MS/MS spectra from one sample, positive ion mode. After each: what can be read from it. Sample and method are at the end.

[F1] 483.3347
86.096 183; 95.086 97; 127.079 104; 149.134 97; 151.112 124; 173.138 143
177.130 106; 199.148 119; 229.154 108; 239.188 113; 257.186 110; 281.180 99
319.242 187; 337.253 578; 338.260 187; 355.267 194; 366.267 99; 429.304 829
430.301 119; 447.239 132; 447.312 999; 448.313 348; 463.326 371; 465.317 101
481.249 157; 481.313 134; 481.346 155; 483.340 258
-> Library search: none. Formula: undetermined. Losses from the precursor: 2 H2O to 447.312, 3 H2O to 429.304. Low-mass fragments fit 149.134 C11H17+, 95.086 C7H11+, 86.096 C5H12N+. Eluted at 286 s.

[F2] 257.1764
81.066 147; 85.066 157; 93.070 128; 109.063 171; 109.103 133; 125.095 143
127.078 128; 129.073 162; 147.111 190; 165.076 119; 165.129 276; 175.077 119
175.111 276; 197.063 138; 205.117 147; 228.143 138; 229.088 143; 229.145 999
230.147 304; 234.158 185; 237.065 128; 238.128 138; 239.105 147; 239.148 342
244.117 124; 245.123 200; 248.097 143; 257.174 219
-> The ion is C14H25O4+. This scan alone may not settle the call. Much of the strong signal is not assigned to this ion. Eluted at 294 s.

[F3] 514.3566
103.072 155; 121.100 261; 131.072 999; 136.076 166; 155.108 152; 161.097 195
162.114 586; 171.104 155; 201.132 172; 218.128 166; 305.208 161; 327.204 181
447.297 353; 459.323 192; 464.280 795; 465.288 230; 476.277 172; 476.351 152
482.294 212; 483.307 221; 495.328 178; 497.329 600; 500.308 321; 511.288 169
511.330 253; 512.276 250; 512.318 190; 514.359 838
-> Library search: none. Formula: undetermined. Losses from the precursor: NH3 to 497.329. Low-mass fragments fit 155.108 C9H15O2+. Eluted at 318 s.

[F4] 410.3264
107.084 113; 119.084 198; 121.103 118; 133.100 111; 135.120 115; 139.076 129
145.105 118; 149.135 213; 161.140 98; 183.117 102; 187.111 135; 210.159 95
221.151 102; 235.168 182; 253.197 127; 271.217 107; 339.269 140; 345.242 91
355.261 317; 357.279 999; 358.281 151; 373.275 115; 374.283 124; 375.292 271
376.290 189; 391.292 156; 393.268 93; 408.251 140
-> The ion is C24H44NO4+. Eluted at 374 s.

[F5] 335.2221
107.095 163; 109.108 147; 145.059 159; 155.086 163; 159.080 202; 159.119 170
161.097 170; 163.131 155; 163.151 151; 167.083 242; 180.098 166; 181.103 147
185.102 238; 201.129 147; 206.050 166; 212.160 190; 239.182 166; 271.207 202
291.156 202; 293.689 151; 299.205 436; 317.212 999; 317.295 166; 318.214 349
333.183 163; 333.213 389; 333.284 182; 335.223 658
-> Ion C20H31O4+, likely [M+H]+ of C20H30O4; structure open. Much of the strong signal is not assigned to this ion. Eluted at 356 s.

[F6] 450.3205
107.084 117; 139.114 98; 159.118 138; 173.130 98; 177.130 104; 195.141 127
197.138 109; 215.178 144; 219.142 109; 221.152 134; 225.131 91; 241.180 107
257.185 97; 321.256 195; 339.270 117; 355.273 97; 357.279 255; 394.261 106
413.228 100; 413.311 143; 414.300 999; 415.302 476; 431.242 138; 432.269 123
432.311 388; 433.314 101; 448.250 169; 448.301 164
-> Ion C26H44NO5+, likely [M+H]+ of C26H43NO5; structure open. Eluted at 359 s.

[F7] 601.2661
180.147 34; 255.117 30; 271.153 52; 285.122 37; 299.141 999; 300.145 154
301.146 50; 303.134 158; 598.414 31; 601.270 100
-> Ion C33H37N4O7+, likely [M+H]+ of C33H36N4O7; structure open. Class: Tetrapyrroles and derivatives. Eluted at 333 s.
Peaks:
  271.153: C9H23N2O7+
  299.141: C17H19N2O3+
  303.134: C16H19N2O4+
  601.270: C33H37N4O7+ (precursor)

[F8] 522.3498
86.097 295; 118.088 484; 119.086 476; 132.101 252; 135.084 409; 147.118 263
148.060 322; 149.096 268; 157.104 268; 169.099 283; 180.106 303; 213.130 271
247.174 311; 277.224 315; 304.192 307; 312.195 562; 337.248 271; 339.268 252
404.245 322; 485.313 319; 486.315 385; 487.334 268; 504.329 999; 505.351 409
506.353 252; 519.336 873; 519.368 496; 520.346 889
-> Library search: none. Formula: undetermined. Low-mass fragments fit 147.118 C11H15+, 119.086 C9H11+, 118.088 C5H12NO2+, 86.097 C5H12N+. Eluted at 347 s.

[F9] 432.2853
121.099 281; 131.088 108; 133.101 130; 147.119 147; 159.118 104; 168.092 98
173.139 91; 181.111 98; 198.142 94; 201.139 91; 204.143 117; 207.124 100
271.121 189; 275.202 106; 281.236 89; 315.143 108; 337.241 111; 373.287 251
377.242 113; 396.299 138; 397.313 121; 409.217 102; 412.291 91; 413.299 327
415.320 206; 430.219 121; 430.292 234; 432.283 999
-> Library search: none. Formula: undetermined. Low-mass fragments fit 173.139 C7H17N4O+, 159.118 C12H15+. Eluted at 347 s.

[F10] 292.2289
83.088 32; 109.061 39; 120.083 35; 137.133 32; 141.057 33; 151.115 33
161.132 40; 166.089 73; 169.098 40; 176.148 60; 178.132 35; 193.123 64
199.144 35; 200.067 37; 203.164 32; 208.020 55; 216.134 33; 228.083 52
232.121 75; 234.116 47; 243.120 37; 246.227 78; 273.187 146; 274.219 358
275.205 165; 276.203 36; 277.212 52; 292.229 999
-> The ion is C18H30NO2+. Eluted at 273 s.

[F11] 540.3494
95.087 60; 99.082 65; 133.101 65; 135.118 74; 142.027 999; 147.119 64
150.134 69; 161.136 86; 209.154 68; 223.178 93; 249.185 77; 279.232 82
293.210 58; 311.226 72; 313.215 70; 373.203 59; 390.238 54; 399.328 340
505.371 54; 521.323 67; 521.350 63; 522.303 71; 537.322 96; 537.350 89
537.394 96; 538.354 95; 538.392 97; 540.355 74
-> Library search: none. Formula: undetermined. Losses from the precursor: C2H8NO4P to 399.328. Low-mass fragments fit 147.119 C11H15+, 135.118 C10H15+, 95.087 C7H11+. Eluted at 375 s.

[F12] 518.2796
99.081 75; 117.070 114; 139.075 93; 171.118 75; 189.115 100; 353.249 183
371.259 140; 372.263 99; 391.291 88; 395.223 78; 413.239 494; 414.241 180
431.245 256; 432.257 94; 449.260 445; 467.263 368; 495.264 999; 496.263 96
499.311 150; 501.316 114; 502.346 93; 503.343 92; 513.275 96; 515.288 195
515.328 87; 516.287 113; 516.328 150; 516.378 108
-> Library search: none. Formula: undetermined. Low-mass fragments fit 171.118 C13H15+, 117.070 C9H9+. Eluted at 374 s.

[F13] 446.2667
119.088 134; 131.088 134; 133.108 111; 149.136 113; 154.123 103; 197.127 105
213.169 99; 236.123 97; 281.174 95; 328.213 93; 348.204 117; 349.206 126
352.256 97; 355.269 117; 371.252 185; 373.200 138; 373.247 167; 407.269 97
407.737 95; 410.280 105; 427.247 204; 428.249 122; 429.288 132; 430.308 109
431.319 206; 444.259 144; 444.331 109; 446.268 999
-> The ion is C22H37N3NaO5+. Another ion of the same compound would help confirm this. Eluted at 290 s.

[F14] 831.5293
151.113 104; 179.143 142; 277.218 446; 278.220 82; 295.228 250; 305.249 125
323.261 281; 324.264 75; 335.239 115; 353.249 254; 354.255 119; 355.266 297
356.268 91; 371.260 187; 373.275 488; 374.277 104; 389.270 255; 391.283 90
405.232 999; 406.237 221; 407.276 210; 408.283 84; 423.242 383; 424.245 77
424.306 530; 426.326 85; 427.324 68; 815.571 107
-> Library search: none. Formula: undetermined. Low-mass fragments fit 151.113 C10H15O+. Eluted at 313 s.

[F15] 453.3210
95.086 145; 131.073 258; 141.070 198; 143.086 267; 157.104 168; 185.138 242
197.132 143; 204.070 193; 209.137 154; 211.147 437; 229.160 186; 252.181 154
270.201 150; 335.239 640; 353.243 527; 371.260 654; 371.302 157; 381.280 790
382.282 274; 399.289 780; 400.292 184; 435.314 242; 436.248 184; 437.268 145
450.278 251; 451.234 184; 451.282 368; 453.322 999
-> Tentative composition C26H45O6+. Eluted at 290 s.

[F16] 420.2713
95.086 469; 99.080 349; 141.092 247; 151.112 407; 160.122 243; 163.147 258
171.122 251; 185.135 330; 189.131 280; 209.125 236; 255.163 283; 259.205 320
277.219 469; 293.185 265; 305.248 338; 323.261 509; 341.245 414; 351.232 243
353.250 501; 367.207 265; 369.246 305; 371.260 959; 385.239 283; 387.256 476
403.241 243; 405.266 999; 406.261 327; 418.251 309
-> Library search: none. Formula: undetermined. Low-mass fragments fit 141.092 C8H13O2+, 95.086 C7H11+. Eluted at 335 s.

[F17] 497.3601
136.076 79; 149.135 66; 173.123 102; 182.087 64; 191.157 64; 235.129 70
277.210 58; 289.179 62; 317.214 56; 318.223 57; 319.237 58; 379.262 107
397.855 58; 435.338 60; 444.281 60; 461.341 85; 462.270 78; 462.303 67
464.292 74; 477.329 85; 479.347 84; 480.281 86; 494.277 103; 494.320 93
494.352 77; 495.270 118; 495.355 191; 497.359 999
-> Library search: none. Formula: undetermined. Losses from the precursor: 2 H2O to 461.341. Eluted at 293 s.

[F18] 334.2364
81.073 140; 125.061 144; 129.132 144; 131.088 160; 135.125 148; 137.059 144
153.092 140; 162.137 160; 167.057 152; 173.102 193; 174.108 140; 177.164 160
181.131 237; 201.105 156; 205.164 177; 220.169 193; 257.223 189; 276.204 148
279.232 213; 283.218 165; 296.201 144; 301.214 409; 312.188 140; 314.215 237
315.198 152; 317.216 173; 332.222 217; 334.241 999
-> Tentative composition C20H32NO3+. This scan alone may not settle the call. Eluted at 292 s.

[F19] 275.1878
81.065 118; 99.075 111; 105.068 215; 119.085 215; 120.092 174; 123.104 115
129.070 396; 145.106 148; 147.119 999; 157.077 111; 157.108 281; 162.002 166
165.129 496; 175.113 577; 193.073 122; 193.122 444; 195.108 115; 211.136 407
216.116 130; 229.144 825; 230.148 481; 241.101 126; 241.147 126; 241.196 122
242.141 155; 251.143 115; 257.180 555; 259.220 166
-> Tentative composition C14H27O5+. This scan alone may not settle the call. Eluted at 295 s.

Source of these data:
Species: Mus musculus
Instrument: maXis
Study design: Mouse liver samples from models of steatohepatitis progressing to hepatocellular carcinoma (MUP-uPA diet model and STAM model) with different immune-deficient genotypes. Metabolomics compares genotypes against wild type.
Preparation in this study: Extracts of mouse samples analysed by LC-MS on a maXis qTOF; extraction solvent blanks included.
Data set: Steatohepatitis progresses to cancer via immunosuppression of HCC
